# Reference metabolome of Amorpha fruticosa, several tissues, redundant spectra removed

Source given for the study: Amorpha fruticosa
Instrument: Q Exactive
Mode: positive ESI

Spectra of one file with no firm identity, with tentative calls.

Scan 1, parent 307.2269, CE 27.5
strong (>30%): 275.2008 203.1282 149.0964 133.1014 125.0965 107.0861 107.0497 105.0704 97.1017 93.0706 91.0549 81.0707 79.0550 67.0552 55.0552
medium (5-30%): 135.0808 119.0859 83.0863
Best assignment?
Tentatively the lipid FA 18:4;O methyl ester (C19H30O3, [M+H]+).
Assigned peaks: 275.2008: C18H27O2+ loss of CH4O; 149.0964: C10H13O+; 135.0808: C9H11O+; 133.1014: C10H13+; 125.0965: C8H13O+; 119.0859: C9H11+; 107.0861: C8H11+; 107.0497: C7H7O+; 105.0704: C8H9+; 97.1017: C7H13+; 93.0706: C7H9+; 91.0549: C7H7+; 83.0863: C6H11+; 81.0707: C6H9+; 79.0550: C6H7+; 67.0552: C5H7+; 55.0552: C4H7+

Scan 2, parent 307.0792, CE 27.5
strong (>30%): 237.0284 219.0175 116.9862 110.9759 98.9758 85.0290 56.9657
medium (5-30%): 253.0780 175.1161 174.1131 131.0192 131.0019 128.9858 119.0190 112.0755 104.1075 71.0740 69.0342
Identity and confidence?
Low-mass fragments fit 174.1131 C8H16NO3+, 112.0755 C6H10NO+, 104.1075 C5H14NO+. No confident formula. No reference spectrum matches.

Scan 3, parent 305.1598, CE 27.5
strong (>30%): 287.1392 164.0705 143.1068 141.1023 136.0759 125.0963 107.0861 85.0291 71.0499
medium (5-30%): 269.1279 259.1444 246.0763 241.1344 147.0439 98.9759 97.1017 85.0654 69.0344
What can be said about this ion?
Neutral losses: C6H10O5 to 143.1068, C6H12O6 to 125.0963. Low-mass fragments fit 143.1068 C8H15O2+, 141.1023 C7H13N2O+, 136.0759 C8H10NO+, 125.0963 C8H13O+, 107.0861 C8H11+, 97.1017 C7H13+, 85.0654 C5H9O+. No confident formula. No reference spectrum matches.

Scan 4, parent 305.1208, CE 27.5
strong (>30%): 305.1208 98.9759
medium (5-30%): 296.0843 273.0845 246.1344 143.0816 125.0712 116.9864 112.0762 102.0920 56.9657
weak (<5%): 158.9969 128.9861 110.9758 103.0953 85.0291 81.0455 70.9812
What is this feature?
Low-mass fragments fit 143.0816 C6H11N2O2+, 125.0712 C6H9N2O+, 112.0762 C6H10NO+, 102.0920 C5H12NO+. No confident formula. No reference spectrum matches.

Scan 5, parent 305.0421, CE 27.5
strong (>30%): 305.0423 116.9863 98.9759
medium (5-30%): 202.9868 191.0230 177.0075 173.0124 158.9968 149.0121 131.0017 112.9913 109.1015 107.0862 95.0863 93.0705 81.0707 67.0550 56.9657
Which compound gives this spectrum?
Low-mass fragments fit 109.1015 C8H13+, 93.0705 C7H9+. No confident formula. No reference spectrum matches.

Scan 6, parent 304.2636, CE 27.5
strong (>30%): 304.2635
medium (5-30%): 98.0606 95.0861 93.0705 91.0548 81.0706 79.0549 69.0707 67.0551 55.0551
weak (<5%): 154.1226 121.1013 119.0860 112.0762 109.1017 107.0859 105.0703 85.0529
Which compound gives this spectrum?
Ion formula probably C20H34NO+.
Assigned peaks: 304.2635: precursor; 154.1226: C9H16NO+; 121.1013: C9H13+; 119.0860: C9H11+; 112.0762: C6H10NO+; 109.1017: C8H13+; 107.0859: C8H11+; 105.0703: C8H9+; 98.0606: C5H8NO+; 95.0861: C7H11+; 93.0705: C7H9+; 91.0548: C7H7+; 81.0706: C6H9+; 79.0549: C6H7+; 69.0707: C5H9+; 67.0551: C5H7+; 55.0551: C4H7+
Chance of each structure for C20H33NO [M+H]+: 12% CCC=CCC=CCC=CCCCCCCCC1=NCCO1 (in silico); 88% not listed

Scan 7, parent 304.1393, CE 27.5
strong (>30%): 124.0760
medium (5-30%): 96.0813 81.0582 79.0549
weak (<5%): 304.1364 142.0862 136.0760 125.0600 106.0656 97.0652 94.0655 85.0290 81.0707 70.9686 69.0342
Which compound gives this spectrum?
Likely formula C13H21NO7 ([M+H]+, ion C13H22NO7+).
Assigned peaks: 304.1364: precursor; 124.0760: C7H10NO+; 96.0813: C6H10N+; 81.0707: C6H9+; 79.0549: C6H7+

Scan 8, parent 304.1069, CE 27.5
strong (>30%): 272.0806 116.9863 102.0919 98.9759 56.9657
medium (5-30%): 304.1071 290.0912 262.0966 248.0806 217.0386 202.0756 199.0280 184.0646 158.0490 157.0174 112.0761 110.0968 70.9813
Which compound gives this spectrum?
Reads as calcium adduct ion (CaC11H22NO6+).

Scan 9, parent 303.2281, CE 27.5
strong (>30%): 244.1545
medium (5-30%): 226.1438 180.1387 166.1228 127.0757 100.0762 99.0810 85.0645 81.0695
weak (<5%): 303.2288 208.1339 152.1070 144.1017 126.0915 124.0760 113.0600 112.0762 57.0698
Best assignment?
Ion formula probably C15H31N2O4+.
Assigned peaks: 303.2288: precursor; 244.1545: C12H22NO4+ loss of C3H9N; 226.1438: C12H20NO3+ loss of C3H11NO; 166.1228: C10H16NO+; 127.0757: C7H11O2+; 113.0600: C6H9O2+; 100.0762: C5H10NO+; 99.0810: C6H11O+; 85.0645: C5H9O+; 81.0695: C6H9+; 57.0698: C4H9+

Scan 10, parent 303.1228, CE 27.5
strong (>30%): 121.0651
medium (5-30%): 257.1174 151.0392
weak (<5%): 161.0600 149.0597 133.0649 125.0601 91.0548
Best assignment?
Likely Odoratol, COc1ccc(CC(O)C(=O)c2ccc(OC)cc2O)cc1 (C17H18O5, [M+H]+).
Assigned peaks: 257.1174: C16H17O3+ loss of CH2O2; 151.0392: C8H7O3+ (*C(=O)c1ccc(OC)cc1O); 121.0651: C8H9O+ methoxybenzyl
Chance of each structure for C17H18O5 [M+H]+: 72% Odoratol, COc1ccc(CC(O)C(=O)c2ccc(OC)cc2O)cc1; 28% not listed

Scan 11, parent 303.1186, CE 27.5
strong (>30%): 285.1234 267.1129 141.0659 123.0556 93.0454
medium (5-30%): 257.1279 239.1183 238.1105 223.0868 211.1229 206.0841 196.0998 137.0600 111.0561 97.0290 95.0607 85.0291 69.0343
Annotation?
Ion formula probably C12H19N2O7+.
Assigned peaks: 141.0659: C6H9N2O2+; 137.0600: C8H9O2+; 123.0556: C6H7N2O+; 111.0561: C5H7N2O+; 97.0290: C5H5O2+; 95.0607: C5H7N2+; 93.0454: C5H5N2+; 85.0291: C4H5O2+; 69.0343: C4H5O+

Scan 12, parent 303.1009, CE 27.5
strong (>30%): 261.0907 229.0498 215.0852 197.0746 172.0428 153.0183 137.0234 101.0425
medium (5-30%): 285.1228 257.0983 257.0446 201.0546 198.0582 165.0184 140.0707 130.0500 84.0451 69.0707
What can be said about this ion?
Ion formula probably C12H19N2O5S+.
Assigned peaks: 261.0907: C10H17N2O4S+ loss of C2H2O; 215.0852: C9H15N2O2S+ loss of C3H4O3; 198.0582: C9H12NO2S+; 197.0746: C9H13N2OS+; 172.0428: C7H10NO2S+; 165.0184: C8H5O4+; 153.0183: C7H5O4+; 140.0707: C7H10NO2+; 137.0234: C7H5O3+; 130.0500: C5H8NO3+; 101.0425: C5H9S+; 84.0451: C4H6NO+; 69.0707: C5H9+
Chance of each structure for C12H18N2O5S [M+H]+: 11% CCCN1C(=O)CC(SCC(NC(C)=O)C(=O)O)C1=O (in silico); 89% not listed

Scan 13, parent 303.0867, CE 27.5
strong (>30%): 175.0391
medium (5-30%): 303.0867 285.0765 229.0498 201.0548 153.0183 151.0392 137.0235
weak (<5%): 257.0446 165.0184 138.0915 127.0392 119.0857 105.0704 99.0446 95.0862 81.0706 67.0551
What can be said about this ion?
Tentatively O=C1C=C2OCC3c4cc5c(cc4OC3C2(O)CC1)OCO5 or a related isomer (C16H14O6, [M+H]+).
Assigned peaks: 303.0867: precursor; 285.0765: C16H13O5+ loss of H2O; 257.0446: C14H9O5+ loss of C2H6O; 229.0498: C13H9O4+ loss of C3H6O2; 201.0548: C12H9O3+; 175.0391: C10H7O3+; 153.0183: C7H5O4+; 151.0392: C8H7O3+; 137.0235: C7H5O3+; 127.0392: C6H7O3+
Chance of each structure for C16H14O6 [M+H]+: 43% O=C1C=C2OCC3c4cc5c(cc4OC3C2(O)CC1)OCO5; 57% not listed

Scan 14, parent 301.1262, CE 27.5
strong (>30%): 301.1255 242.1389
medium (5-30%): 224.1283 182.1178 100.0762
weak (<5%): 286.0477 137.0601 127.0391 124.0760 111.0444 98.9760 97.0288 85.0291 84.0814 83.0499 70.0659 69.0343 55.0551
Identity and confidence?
Low-mass fragments fit 137.0601 C8H9O2+, 124.0760 C7H10NO+, 111.0444 C6H7O2+, 100.0762 C5H10NO+, 97.0288 C5H5O2+, 84.0814 C5H10N+. No confident formula. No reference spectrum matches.

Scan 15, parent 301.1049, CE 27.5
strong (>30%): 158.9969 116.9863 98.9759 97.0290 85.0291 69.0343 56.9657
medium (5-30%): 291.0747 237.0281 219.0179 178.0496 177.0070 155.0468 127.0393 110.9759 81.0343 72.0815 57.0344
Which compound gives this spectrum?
Neutral losses: C6H10O4 to 155.0468. Low-mass fragments fit 127.0393 C6H7O3+, 97.0290 C5H5O2+. No confident formula. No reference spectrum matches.

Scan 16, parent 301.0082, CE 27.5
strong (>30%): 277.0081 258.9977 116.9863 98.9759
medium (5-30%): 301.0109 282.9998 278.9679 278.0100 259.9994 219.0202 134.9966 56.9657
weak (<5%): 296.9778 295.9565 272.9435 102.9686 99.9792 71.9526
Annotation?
Reads as calcium adduct ion (CaC13H11NO3S+).

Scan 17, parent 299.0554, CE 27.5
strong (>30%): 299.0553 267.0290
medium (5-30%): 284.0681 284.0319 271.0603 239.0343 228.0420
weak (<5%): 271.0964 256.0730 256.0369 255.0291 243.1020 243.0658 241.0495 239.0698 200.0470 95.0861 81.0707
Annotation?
Likely formula C16H10O6 ([M+H]+, ion C16H11O6+).
Assigned peaks: 299.0553: precursor; 284.0319: C15H8O6+•; 271.0603: C15H11O5+ loss of CO; 243.0658: C14H11O4+ loss of C2O2; 241.0495: C14H9O4+ loss of C2H2O2; 228.0420: C13H8O4+•
Chance of each structure for C16H10O6 [M+H]+: 14% 3'-Methoxycoumestrol, COc1cc2c(cc1O)oc1c3ccc(O)cc3oc(=O)c21; 5% 3,8-dihydroxy-9-methoxy-[1]benzofuro[3,2-c]chromen-6-one, COc1cc2oc3c4ccc(O)cc4oc(=O)c3c2cc1O; 81% not listed

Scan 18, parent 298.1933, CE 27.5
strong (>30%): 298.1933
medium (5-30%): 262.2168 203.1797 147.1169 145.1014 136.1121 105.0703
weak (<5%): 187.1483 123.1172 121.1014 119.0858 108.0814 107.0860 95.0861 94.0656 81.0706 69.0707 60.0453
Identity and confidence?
Neutral losses: HCl to 262.2168. Low-mass fragments fit 147.1169 C11H15+, 145.1014 C11H13+, 136.1121 C9H14N+, 123.1172 C9H15+, 121.1014 C9H13+, 119.0858 C9H11+, 107.0860 C8H11+, 105.0703 C8H9+, 95.0861 C7H11+, 94.0656 C6H8N+. Tentative formulas, best first: C17H29ClNO+ (score 0.15, explains 83%). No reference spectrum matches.

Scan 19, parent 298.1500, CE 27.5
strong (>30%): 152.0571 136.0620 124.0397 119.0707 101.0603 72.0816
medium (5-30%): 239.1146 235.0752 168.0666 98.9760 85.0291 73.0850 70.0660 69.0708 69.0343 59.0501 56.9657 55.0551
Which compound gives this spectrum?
Low-mass fragments fit 136.0620 C5H6N5+, 119.0707 C5H11O3+, 101.0603 C5H9O2+. No confident formula. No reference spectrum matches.

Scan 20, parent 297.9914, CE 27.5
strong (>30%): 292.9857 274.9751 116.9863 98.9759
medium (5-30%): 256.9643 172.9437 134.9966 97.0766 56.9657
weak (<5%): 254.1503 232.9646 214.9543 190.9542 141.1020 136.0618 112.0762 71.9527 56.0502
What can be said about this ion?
Reads as inorganic or metal-containing ion.

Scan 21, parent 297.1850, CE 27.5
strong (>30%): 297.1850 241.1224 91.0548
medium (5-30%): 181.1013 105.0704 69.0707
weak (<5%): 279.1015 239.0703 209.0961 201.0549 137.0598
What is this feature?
[M+H]+ of C20H24O2; best candidate, uncertain: 3-methoxy-5-(2-phenylethyl)-2-prenylphenol, COc1cc(CCc2ccccc2)cc(O)c1CC=C(C)C. Class: Stilbenes.
Assigned peaks: 297.1850: precursor; 241.1224: C16H17O2+ loss of C4H8; 181.1013: C14H13+; 105.0704: C8H9+; 91.0548: C7H7+; 69.0707: C5H9+
Chance of each structure for C20H24O2 [M+H]+: 59% 3-methoxy-5-(2-phenylethyl)-2-prenylphenol, COc1cc(CCc2ccccc2)cc(O)c1CC=C(C)C; 3% COc1cc(CCc2ccccc2)c2c(c1)OC(C)(C)CC2; 38% not listed

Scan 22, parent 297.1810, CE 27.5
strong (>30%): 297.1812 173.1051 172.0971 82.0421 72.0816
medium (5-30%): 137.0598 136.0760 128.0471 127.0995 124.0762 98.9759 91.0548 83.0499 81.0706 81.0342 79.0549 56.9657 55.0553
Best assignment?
Ion formula probably C15H25N2O4+.
Assigned peaks: 297.1812: precursor; 172.0971: C8H14NO3+; 137.0598: C8H9O2+; 136.0760: C8H10NO+; 124.0762: C7H10NO+; 91.0548: C7H7+; 83.0499: C5H7O+; 81.0706: C6H9+; 81.0342: C5H5O+; 79.0549: C6H7+; 72.0816: C4H10N+; 55.0553: C4H7+

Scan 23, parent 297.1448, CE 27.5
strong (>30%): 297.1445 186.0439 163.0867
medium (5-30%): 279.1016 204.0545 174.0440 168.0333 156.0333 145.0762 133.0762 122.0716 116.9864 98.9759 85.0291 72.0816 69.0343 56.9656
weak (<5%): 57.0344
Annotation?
Ion formula probably C14H21N2O5+. The call may need more than this one scan.

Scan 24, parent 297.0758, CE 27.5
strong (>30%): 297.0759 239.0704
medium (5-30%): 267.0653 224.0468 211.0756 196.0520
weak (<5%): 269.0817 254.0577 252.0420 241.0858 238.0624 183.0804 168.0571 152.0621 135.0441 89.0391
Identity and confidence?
Tentatively Pseudobaptigenin methyl ether, COc1ccc2c(=O)c(-c3ccc4c(c3)OCO4)coc2c1 or a related isomer (C17H12O5, [M+H]+).
Assigned peaks: 297.0759: precursor; 267.0653: C16H11O4+ loss of CH2O; 252.0420: C15H8O4+•; 241.0858: C15H13O3+ loss of C2O2; 239.0704: C15H11O3+ loss of C2H2O2; 224.0468: C14H8O3+•; 211.0756: C14H11O2+ loss of C3H2O3; 196.0520: C13H8O2+•; 183.0804: C13H11O+; 168.0571: C12H8O+•
Chance of each structure for C17H12O5 [M+H]+: 27% Pseudobaptigenin methyl ether, COc1ccc2c(=O)c(-c3ccc4c(c3)OCO4)coc2c1; 73% not listed

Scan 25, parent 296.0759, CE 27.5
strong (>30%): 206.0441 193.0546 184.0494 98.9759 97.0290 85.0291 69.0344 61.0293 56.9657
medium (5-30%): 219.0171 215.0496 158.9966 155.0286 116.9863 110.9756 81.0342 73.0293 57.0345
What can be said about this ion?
Low-mass fragments fit 97.0290 C5H5O2+. No confident formula. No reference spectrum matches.
